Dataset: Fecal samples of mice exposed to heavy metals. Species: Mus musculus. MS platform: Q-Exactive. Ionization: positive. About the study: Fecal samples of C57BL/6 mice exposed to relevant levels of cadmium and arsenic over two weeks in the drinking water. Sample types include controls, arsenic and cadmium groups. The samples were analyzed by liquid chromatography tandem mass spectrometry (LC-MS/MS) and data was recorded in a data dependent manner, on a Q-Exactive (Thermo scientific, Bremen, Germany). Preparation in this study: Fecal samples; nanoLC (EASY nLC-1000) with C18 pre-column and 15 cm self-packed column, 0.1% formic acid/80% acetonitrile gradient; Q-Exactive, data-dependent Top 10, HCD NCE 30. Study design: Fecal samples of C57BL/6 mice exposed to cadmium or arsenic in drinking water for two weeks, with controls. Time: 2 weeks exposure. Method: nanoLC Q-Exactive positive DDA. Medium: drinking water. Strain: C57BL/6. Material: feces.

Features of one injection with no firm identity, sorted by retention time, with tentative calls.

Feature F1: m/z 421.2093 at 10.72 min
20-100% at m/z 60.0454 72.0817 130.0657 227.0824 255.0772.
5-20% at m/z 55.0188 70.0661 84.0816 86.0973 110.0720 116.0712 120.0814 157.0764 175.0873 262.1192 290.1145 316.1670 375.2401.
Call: Fragments with one fitting formula: 157.0764 C10H9N2+, 130.0657 C9H8N+, 120.0814 C8H10N+, 116.0712 C5H10NO2+, 110.0720 C5H8N3+, 86.0973 C5H12N+, 84.0816 C5H10N+, 72.0817 C4H10N+, 70.0661 C4H8N+, 60.0454 C2H6NO+, 55.0188 C3H3O+. Tentative formulas, best first: C20H29N4O6+, score 0.25. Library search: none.

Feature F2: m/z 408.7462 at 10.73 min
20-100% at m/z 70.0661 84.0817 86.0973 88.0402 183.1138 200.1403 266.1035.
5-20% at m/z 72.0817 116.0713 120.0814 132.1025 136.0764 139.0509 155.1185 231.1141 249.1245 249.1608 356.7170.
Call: Fragments with one fitting formula: 139.0509 C6H7N2O2+, 136.0764 C8H10NO+, 132.1025 C6H14NO2+, 120.0814 C8H10N+, 116.0713 C5H10NO2+, 88.0402 C3H6NO2+, 86.0973 C5H12N+, 84.0817 C5H10N+, 72.0817 C4H10N+, 70.0661 C4H8N+. No formula scored well. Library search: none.

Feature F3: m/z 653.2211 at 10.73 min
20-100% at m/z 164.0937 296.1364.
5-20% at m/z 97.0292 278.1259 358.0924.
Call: [M+H]+ of C24H33N10O10P; a weak lead is CN(C)c1ncnc2c1ncn2C1OC(COP(=O)(O)OCC2OC(n3cnc4c(N(C)C)ncnc43)C(O)C2O)C(O)C1O or something close to it. Likely class: Purine nucleotides. Estimated probability 0.51.
Ranked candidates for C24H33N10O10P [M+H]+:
- 35% CN(C)c1ncnc2c1ncn2C1OC(COP(=O)(O)OCC2OC(n3cnc4c(N(C)C)ncnc43)C(O)C2O)C(O)C1O
- 5% CN(C)c1ncnc2c1ncn2C1OC(COP(=O)(O)OC2C(CO)OC(n3cnc4c(N(C)C)ncnc43)C2O)C(O)C1O (in silico)
- 5% CN(C)c1ncnc2c1ncn2C1OC(COP(=O)(O)OC2C(O)C(CO)OC2n2cnc3c(N(C)C)ncnc32)C(O)C1O (in silico)
- 55% none of these
Annotated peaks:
- m/z 97.0292 C5H5O2+

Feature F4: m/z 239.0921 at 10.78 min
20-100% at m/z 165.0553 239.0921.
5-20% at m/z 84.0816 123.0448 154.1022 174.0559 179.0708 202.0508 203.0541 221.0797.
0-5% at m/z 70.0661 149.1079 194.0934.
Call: Ion C12H15O5+, likely [M+H]+ of C12H14O5; structure open. Estimated probability 0.85.
Annotated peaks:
- m/z 123.0448 C7H7O2+
- m/z 165.0553 C9H9O3+ (C3H6O2 lost)
- m/z 179.0708 C10H11O3+ (C2H4O2 lost)
- m/z 239.0921 C12H15O5+ (precursor)

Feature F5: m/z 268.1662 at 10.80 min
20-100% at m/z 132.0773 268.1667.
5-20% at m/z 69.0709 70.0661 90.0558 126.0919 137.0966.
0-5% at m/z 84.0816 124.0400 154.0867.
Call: Ion C13H22N3O3+, likely [M+H]+ of C13H21N3O3; structure open. Likely class: Carboxylic acids and derivatives. Estimated probability 0.75.
Annotated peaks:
- m/z 69.0709 C5H9+
- m/z 70.0661 C4H8N+
- m/z 84.0816 C5H10N+
- m/z 90.0558 C3H8NO2+
- m/z 124.0400 C6H6NO2+
- m/z 126.0919 C7H12NO+
- m/z 132.0773 C4H10N3O2+
- m/z 137.0966 C9H13O+
- m/z 154.0867 C8H12NO2+
- m/z 268.1667 C13H22N3O3+ (precursor)

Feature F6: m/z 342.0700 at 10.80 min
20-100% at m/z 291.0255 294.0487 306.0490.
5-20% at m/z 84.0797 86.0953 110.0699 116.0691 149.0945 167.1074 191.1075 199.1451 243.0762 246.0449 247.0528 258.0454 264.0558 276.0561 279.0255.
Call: Mass differences fit 2 H2O to 306.0490. No formula scored well. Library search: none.

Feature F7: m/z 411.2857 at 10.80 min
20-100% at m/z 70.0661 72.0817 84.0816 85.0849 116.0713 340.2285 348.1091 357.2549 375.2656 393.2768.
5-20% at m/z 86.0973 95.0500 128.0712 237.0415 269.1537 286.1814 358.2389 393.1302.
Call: Ion formula probably C22H39N2O5+. This scan alone may not settle the call. Estimated probability 0.90.
Annotated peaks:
- m/z 70.0661 C4H8N+
- m/z 72.0817 C4H10N+
- m/z 84.0816 C5H10N+
- m/z 86.0973 C5H12N+
- m/z 95.0500 C6H7O+
- m/z 116.0713 C5H10NO2+
- m/z 128.0712 C6H10NO2+
- m/z 340.2285 C22H30NO2+ (H9NO3 lost)
- m/z 357.2549 C22H33N2O2+ (3 H2O lost)
- m/z 358.2389 C22H32NO3+ (2 H2O + NH3 lost)
- m/z 375.2656 C22H35N2O3+ (2 H2O lost)
- m/z 393.2768 C22H37N2O4+ (H2O lost)

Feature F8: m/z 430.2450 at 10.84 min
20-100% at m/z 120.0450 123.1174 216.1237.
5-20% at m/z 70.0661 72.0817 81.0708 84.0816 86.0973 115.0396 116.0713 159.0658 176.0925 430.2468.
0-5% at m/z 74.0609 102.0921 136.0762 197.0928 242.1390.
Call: Fragments with one fitting formula: 123.1174 C9H15+, 116.0713 C5H10NO2+, 115.0396 C5H7O3+, 86.0973 C5H12N+, 84.0816 C5H10N+, 81.0708 C6H9+, 72.0817 C4H10N+, 70.0661 C4H8N+. No formula scored well. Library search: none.

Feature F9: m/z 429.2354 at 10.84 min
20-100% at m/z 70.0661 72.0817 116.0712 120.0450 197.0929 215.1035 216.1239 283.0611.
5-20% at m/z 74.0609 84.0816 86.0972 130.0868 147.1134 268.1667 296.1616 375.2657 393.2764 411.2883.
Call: Ion C19H33N4O7+, likely [M+H]+ of C19H32N4O7; structure open. Estimated probability 0.87.
Ranked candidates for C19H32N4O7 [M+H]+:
- 13% CC(=O)NC(C)C(=O)NC(C(=O)NC(C(=O)N1CCCC1C(=O)O)C(C)C)C(C)O (in silico)
- 87% none of these
Annotated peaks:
- m/z 70.0661 C4H8N+
- m/z 72.0817 C4H10N+
- m/z 74.0609 C3H8NO+
- m/z 84.0816 C5H10N+
- m/z 86.0972 C5H12N+
- m/z 116.0712 C5H10NO2+
- m/z 120.0450 C7H6NO+
- m/z 130.0868 C6H12NO2+
- m/z 147.1134 C6H15N2O2+
- m/z 197.0929 C9H13N2O3+
- m/z 215.1035 C9H15N2O4+
- m/z 216.1239 C10H18NO4+
- m/z 268.1667 C13H22N3O3+
- m/z 296.1616 C14H22N3O4+

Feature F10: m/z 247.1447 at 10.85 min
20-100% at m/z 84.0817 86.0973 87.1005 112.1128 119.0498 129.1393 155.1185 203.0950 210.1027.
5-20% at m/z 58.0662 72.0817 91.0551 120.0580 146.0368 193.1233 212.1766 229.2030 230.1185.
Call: Ion formula probably C14H19N2O2+. This scan alone may not settle the call. Estimated probability 0.83.
Annotated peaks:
- m/z 58.0662 C3H8N+
- m/z 72.0817 C4H10N+
- m/z 84.0817 C5H10N+
- m/z 86.0973 C5H12N+
- m/z 91.0551 C7H7+
- m/z 112.1128 C7H14N+
- m/z 119.0498 C8H7O+
- m/z 155.1185 C8H15N2O+ (C6H4O lost)
- m/z 193.1233 C12H17O2+ (C2H2N2 lost)
- m/z 203.0950 C12H13NO2+•
- m/z 230.1185 C14H16NO2+ (NH3 lost)

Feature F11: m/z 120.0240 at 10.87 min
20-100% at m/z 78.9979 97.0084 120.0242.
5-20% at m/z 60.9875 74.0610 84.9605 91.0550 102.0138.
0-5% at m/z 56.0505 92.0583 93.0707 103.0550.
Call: Mass differences fit H2O to 102.0138. No formula scored well. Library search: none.

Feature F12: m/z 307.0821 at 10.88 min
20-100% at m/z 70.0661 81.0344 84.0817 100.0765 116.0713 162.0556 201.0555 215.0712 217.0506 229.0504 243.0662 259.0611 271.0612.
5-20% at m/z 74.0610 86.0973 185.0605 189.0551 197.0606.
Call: Mass differences fit 2 H2O to 271.0612, CH2O2 + H2O to 243.0662. Fragments with one fitting formula: 116.0713 C5H10NO2+, 100.0765 C5H10NO+, 86.0973 C5H12N+, 84.0817 C5H10N+, 81.0344 C5H5O+, 74.0610 C3H8NO+, 70.0661 C4H8N+. No formula scored well. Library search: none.

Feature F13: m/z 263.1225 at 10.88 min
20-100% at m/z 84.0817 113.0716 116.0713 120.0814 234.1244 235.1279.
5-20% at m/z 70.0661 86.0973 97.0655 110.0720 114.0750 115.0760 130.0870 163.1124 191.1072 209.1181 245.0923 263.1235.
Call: Ion C13H16N3O3+, likely [M+H]+ of C13H15N3O3; structure open. What was isolated is the M+1 isotope of that ion. Estimated probability 0.82.

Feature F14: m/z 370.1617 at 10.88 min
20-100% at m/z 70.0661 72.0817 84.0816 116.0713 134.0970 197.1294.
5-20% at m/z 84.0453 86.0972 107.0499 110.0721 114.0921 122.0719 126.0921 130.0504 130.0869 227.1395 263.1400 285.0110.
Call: Ion formula probably C16H24N3O7+. Estimated probability 0.63.
Annotated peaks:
- m/z 70.0661 C4H8N+
- m/z 72.0817 C4H10N+
- m/z 84.0453 C4H6NO+
- m/z 84.0816 C5H10N+
- m/z 86.0972 C5H12N+
- m/z 107.0499 C7H7O+
- m/z 110.0721 C5H8N3+
- m/z 114.0921 C6H12NO+
- m/z 116.0713 C5H10NO2+
- m/z 122.0719 C6H8N3+
- m/z 126.0921 C7H12NO+
- m/z 130.0504 C5H8NO3+
- m/z 130.0869 C6H12NO2+
- m/z 134.0970 C9H12N+
- m/z 197.1294 C10H17N2O2+
- m/z 227.1395 C11H19N2O3+
- m/z 263.1400 C14H19N2O3+

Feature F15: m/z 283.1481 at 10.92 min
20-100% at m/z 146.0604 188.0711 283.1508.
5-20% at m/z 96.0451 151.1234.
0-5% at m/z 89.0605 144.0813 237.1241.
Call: Fragments with one fitting formula: 151.1234 C9H15N2+, 96.0451 C5H6NO+. Tentative formulas, best first: C14H23N2O2S+, score 0.16. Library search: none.

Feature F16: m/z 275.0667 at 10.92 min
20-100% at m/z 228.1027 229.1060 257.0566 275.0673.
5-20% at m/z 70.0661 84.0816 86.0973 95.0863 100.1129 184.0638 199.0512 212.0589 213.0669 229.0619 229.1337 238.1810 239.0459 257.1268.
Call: Ion C13H11N2O5+, likely [M+H]+ of C13H10N2O5; structure open. Estimated probability 0.77.
Annotated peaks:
- m/z 184.0638 C11H8N2O+•
- m/z 199.0512 C11H7N2O2+ (C2H4O3 lost)
- m/z 212.0589 C12H8N2O2+•
- m/z 213.0669 C12H9N2O2+ (CH2O3 lost)
- m/z 229.0619 C12H9N2O3+ (CH2O2 lost)
- m/z 239.0459 C13H7N2O3+ (2 H2O lost)
- m/z 257.0566 C13H9N2O4+ (H2O lost)
- m/z 275.0673 C13H11N2O5+ (precursor)

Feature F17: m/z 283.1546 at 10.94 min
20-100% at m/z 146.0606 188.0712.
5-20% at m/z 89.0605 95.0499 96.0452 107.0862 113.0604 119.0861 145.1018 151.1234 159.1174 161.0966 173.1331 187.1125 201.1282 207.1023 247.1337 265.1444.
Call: Mass differences fit 2 H2O to 247.1337. Fragments with one fitting formula: 173.1331 C13H17+, 159.1174 C12H15+, 151.1234 C9H15N2+, 145.1018 C11H13+, 119.0861 C9H11+, 113.0604 C6H9O2+, 107.0862 C8H11+, 96.0452 C5H6NO+, 95.0499 C6H7O+, 89.0605 C4H9O2+. No formula scored well. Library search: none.

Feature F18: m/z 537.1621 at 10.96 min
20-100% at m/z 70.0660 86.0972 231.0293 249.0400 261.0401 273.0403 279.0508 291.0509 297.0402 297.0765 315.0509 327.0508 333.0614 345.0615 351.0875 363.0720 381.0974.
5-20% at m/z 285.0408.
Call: Fragments with one fitting formula: 86.0972 C5H12N+, 70.0660 C4H8N+. No formula scored well. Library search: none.

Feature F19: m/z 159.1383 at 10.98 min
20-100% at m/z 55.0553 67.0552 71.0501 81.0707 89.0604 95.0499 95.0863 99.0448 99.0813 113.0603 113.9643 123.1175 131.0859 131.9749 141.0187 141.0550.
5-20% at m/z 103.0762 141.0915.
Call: Mass differences fit 2 H2O to 123.1175, C4H8 to 103.0762. Fragments with one fitting formula: 103.0762 C5H11O2+, 99.0813 C6H11O+, 89.0604 C4H9O2+, 71.0501 C4H7O+. No formula scored well. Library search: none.

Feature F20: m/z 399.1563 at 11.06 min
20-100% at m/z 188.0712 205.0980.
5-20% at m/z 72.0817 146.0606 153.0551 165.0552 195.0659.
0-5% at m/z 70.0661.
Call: Ion formula probably C21H23N2O6+. Estimated probability 0.64.
Annotated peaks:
- m/z 70.0661 C4H8N+
- m/z 72.0817 C4H10N+
- m/z 146.0606 C9H8NO+
- m/z 153.0551 C8H9O3+
- m/z 165.0552 C9H9O3+
- m/z 188.0712 C11H10NO2+
- m/z 195.0659 C10H11O4+
- m/z 205.0980 C11H13N2O2+

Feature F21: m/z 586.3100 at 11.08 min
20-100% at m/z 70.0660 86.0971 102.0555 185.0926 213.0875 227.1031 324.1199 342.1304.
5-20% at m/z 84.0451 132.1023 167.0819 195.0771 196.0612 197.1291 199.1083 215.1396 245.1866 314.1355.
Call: [M+H]+ of C26H43N5O10; a weak lead is CCC(C)C(NC(=O)C(CC(=O)O)NC(=O)C(NC(=O)C1CCCN1C(=O)C(N)CCC(=O)O)C(C)CC)C(=O)O or something close to it. Likely class: Polypeptides. Estimated probability 0.52.
Annotated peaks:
- m/z 70.0660 C4H8N+
- m/z 84.0451 C4H6NO+
- m/z 86.0971 C5H12N+
- m/z 102.0555 C4H8NO2+
- m/z 132.1023 C6H14NO2+
- m/z 167.0819 C8H11N2O2+
- m/z 185.0926 C8H13N2O3+
- m/z 195.0771 C9H11N2O3+
- m/z 196.0612 C9H10NO4+
- m/z 197.1291 C10H17N2O2+
- m/z 199.1083 C9H15N2O3+
- m/z 213.0875 C9H13N2O4+
- m/z 215.1396 C10H19N2O3+
- m/z 227.1031 C10H15N2O4+
- m/z 245.1866 C12H25N2O3+
- m/z 314.1355 C13H20N3O6+
- m/z 324.1199 C14H18N3O6+
- m/z 342.1304 C14H20N3O7+

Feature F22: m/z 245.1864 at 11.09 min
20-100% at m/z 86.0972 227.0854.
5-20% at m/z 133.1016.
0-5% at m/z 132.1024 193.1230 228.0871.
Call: Ion formula probably C12H25N2O3+. Estimated probability 0.50.
Annotated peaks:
- m/z 86.0972 C5H12N+
- m/z 132.1024 C6H14NO2+
- m/z 133.1016 C10H13+

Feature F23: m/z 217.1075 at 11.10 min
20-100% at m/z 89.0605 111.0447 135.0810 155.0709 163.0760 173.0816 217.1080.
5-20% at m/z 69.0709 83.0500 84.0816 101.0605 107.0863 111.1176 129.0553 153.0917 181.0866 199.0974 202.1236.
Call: Mass differences fit H2O to 199.0974, 2 H2O to 181.0866, 3 H2O to 163.0760, CH2O2 + H2O to 153.0917. Fragments with one fitting formula: 129.0553 C6H9O3+, 111.1176 C8H15+, 111.0447 C6H7O2+, 107.0863 C8H11+, 101.0605 C5H9O2+, 89.0605 C4H9O2+, 84.0816 C5H10N+, 83.0500 C5H7O+, 69.0709 C5H9+. No formula scored well. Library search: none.

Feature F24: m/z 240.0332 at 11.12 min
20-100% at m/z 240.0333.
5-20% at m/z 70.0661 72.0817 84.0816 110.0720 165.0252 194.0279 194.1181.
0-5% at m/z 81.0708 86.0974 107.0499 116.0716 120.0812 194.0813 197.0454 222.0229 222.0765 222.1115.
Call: Mass differences fit H2O to 222.0229, CH2O2 to 194.0279. Tentative formulas, best first: C10H10NO4S+, score 0.94. If right, neutral C10H9NO4S, [M+H]+. If C10H10NO4S+: fragments: 222.0229 C10H8NO3S+, 194.0279 C9H8NO2S+, 120.0812 C8H10N+, 107.0499 C7H7O+. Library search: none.

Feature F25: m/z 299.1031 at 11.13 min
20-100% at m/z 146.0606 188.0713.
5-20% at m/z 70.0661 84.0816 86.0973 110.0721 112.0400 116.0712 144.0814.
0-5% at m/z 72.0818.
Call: Tentative formulas, best first: C16H15N2O4+, score 0.70. If right, neutral C16H14N2O4, [M+H]+. If C16H15N2O4+: assigned ions: 188.0713 C11H10NO2+, 146.0606 C9H8NO+, 144.0814 C10H10N+, 112.0400 C5H6NO2+, 70.0661 C4H8N+. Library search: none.
